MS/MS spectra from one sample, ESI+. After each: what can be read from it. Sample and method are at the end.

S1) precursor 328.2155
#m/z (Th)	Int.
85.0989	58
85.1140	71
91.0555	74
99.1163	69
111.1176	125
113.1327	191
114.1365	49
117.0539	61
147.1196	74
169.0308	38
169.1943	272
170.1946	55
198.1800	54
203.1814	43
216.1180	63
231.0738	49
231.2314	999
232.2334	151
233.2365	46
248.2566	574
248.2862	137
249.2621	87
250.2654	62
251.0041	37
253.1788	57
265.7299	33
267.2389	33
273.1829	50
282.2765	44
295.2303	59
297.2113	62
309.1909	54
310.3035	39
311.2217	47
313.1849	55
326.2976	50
Mass differences fit SO3 to 248.2566. By mass alone: 169.1943 C12H25+, 117.0539 C5H9O3+, 113.1327 C8H17+, 111.1176 C8H15+, 99.1163 C7H15+. Retention 6.0 min.

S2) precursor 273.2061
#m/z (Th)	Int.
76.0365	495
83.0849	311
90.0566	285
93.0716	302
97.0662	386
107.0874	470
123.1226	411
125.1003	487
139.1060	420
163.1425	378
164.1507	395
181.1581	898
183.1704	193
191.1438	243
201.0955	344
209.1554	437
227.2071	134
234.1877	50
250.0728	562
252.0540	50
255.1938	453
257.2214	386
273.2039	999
Ion formula probably C15H29O4+. Much of the strong signal is not assigned to this ion. Retention 6.0 min.

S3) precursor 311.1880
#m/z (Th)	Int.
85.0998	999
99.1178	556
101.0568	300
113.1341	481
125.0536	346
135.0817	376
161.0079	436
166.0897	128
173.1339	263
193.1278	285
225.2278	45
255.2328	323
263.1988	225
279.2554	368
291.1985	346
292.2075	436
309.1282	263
By mass alone: 99.1178 C7H15+, 85.0998 C6H13+. Retention 6.0 min.

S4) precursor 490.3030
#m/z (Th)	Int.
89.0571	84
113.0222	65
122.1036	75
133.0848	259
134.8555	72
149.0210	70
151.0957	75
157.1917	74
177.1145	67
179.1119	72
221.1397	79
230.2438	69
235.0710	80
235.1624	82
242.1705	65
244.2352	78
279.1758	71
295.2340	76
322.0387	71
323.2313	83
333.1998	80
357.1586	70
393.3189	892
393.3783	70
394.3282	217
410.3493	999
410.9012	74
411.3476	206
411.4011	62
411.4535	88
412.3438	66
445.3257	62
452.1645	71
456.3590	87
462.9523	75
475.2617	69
The ion is C21H48NO9S+. This scan alone may not settle the call. Retention 6.0 min.

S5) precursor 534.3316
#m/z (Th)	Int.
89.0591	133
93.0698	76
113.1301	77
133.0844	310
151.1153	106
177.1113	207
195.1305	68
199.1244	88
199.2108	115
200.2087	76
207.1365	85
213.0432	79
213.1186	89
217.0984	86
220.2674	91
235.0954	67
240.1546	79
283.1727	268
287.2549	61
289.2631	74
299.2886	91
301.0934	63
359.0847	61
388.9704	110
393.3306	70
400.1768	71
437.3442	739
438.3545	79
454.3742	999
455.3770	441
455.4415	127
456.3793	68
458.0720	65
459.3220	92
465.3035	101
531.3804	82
Ion formula probably C23H52NO10S+. This scan alone may not settle the call. Retention 6.0 min.

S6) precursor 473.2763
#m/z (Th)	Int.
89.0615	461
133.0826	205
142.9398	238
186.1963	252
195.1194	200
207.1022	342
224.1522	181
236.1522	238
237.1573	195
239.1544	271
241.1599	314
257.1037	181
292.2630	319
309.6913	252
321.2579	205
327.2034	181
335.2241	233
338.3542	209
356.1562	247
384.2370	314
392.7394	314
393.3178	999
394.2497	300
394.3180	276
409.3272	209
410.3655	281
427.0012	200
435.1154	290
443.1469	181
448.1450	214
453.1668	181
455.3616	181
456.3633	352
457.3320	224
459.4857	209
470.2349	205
Ion formula probably C21H45O9S+. This ion alone may not settle the call. Much of the strong signal is not assigned to this ion. Retention 6.0 min.

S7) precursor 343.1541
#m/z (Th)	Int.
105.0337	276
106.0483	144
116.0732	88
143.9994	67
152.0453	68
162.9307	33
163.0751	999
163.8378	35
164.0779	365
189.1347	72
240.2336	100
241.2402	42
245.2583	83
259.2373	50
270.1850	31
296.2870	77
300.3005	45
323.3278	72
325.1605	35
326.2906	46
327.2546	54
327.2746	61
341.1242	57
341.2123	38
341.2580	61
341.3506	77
[M+H]+ of C20H22O5; best candidate, uncertain: Di(propylene glycol) dibenzoate, CC(COCC(C)OC(=O)c1ccccc1)OC(=O)c1ccccc1. Retention 6.1 min.
Peaks: m/z 105.0337 C7H5O+; m/z 163.0751 C10H11O2+
Chance of each structure for C20H22O5 [M+H]+: Di(propylene glycol) dibenzoate, CC(COCC(C)OC(=O)c1ccccc1)OC(=O)c1ccccc1 63%; 2-(2-benzoyloxypropoxy)propyl benzoate, CC(COC(=O)c1ccccc1)OCC(C)OC(=O)c1ccccc1 7%; 3-(3-benzoyloxypropoxy)propyl benzoate, O=C(OCCCOCCCOC(=O)c1ccccc1)c1ccccc1 6%; other 24%

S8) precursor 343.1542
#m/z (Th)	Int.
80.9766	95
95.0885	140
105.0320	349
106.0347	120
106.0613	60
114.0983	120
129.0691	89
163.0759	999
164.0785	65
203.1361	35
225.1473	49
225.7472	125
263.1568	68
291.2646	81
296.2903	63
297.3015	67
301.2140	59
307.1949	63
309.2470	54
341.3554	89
[M+H]+ of C20H22O5; best candidate, uncertain: Di(propylene glycol) dibenzoate, CC(COCC(C)OC(=O)c1ccccc1)OC(=O)c1ccccc1. Retention 6.2 min.
Peaks: m/z 105.0320 C7H5O+; m/z 129.0691 C10H9+; m/z 163.0759 C10H11O2+
Chance of each structure for C20H22O5 [M+H]+: Di(propylene glycol) dibenzoate, CC(COCC(C)OC(=O)c1ccccc1)OC(=O)c1ccccc1 57%; 3-(3-benzoyloxypropoxy)propyl benzoate, O=C(OCCCOCCCOC(=O)c1ccccc1)c1ccccc1 11%; 2-(2-benzoyloxypropoxy)propyl benzoate, CC(COC(=O)c1ccccc1)OCC(C)OC(=O)c1ccccc1 9%; 3-(2-benzoyloxypropoxy)propyl benzoate, CC(COCCCOC(=O)c1ccccc1)OC(=O)c1ccccc1 4%; other 19%

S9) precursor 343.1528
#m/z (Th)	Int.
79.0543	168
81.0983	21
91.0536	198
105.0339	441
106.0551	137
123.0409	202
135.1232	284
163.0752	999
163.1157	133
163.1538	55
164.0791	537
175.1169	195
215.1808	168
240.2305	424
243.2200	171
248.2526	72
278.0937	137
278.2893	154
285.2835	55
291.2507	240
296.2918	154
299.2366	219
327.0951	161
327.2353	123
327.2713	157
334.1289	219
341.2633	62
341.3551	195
[M+H]+ of C20H22O5; a weak lead is Di(propylene glycol) dibenzoate, CC(COCC(C)OC(=O)c1ccccc1)OC(=O)c1ccccc1 or something close to it. Much of the strong signal is not assigned to this ion. Retention 6.2 min.

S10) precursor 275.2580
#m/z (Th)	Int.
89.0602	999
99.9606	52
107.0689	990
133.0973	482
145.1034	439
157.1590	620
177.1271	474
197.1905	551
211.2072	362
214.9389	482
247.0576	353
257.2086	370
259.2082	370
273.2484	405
By mass alone: 107.0689 C4H11O3+, 89.0602 C4H9O2+. Candidate ion formulas, none certain: C16H35O3+ (43% of fragment height). Retention 6.2 min.

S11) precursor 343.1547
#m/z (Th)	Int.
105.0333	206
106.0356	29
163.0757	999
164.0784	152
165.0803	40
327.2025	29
[M+H]+ of C20H22O5; best candidate, uncertain: Di(propylene glycol) dibenzoate, CC(COCC(C)OC(=O)c1ccccc1)OC(=O)c1ccccc1. This scan alone may not settle the call. Retention 6.3 min.
Peaks: m/z 105.0333 C7H5O+; m/z 163.0757 C10H11O2+
Chance of each structure for C20H22O5 [M+H]+: Di(propylene glycol) dibenzoate, CC(COCC(C)OC(=O)c1ccccc1)OC(=O)c1ccccc1 56%; 2-(2-benzoyloxypropoxy)propyl benzoate, CC(COC(=O)c1ccccc1)OCC(C)OC(=O)c1ccccc1 6%; 3-(3-benzoyloxypropoxy)propyl benzoate, O=C(OCCCOCCCOC(=O)c1ccccc1)c1ccccc1 5%; other 33%

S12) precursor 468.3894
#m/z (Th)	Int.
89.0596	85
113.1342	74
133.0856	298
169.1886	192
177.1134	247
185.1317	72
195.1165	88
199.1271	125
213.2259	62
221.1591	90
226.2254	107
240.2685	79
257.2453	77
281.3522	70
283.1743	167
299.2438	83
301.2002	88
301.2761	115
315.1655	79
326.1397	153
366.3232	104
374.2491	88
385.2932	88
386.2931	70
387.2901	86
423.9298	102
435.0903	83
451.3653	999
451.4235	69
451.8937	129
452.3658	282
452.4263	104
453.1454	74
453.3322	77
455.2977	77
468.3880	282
Ion formula probably C24H54NO7+. This scan alone may not settle the call. Retention 6.4 min.
Peaks: m/z 185.1317 C14H17+; m/z 240.2685 C16H34N+; m/z 257.2453 C16H33O2+; m/z 283.1743 C12H27O7+; m/z 451.3653 C24H51O7+ (NH3 lost); m/z 468.3880 precursor
Chance of each structure for C24H50O7 [M+NH4]+: Hexaethylene glycol monododecyl ether, CCCCCCCCCCCCOCCOCCOCCOCCOCCOCCO 24%; CC(C)CC(C)CC(OCCOCCOCCOCCOCCOCCO)C(C)(C)C 3%; other 73%

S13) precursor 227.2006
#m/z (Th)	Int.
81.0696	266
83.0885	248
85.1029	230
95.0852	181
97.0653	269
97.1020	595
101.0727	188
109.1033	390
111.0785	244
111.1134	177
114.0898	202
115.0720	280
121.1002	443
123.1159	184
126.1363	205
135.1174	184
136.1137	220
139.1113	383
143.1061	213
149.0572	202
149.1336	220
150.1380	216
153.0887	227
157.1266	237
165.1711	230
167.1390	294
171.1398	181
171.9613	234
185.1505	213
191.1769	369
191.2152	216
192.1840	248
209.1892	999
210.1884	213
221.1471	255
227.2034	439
The ion is C14H27O2+. Much of the strong signal is not assigned to this ion. Retention 6.7 min.

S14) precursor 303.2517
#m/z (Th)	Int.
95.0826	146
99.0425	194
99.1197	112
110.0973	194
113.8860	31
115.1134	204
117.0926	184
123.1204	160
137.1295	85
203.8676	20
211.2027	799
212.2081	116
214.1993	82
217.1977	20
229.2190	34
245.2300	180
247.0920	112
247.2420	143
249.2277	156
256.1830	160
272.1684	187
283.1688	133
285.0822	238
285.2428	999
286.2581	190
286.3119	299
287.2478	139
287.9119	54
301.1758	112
Likely the lipid MG 14:0 (C17H34O4, [M+H]+). Much of the strong signal is not assigned to this ion. Retention 6.7 min.

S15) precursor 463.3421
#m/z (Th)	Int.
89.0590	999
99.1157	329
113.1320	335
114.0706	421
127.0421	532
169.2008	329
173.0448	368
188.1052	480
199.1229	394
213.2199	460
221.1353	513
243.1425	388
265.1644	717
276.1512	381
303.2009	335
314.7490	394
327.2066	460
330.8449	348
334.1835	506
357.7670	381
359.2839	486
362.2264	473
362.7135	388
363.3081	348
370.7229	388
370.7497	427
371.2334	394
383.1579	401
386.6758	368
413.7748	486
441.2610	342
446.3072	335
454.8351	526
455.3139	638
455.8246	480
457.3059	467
Ion formula probably C28H47O5+. This scan alone may not settle the call. Much of the strong signal is not assigned to this ion. Retention 6.7 min.

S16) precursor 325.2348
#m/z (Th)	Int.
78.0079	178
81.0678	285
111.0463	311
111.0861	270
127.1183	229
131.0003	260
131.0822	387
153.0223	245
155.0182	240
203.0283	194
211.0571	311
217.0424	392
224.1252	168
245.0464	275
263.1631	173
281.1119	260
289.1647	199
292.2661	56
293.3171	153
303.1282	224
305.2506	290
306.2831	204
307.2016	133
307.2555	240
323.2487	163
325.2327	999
Ion formula probably C17H34NaO4+. This ion alone may not settle the call. Much of the strong signal is not assigned to this ion. Retention 6.8 min.

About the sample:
Source: Homo sapiens
MS platform: maXis
Method: C18 positive ESI, maXis Q-TOF
Treatment: personal products resumed
Material: skin swab, Face
Clinical group: healthy
Time: week 9
Data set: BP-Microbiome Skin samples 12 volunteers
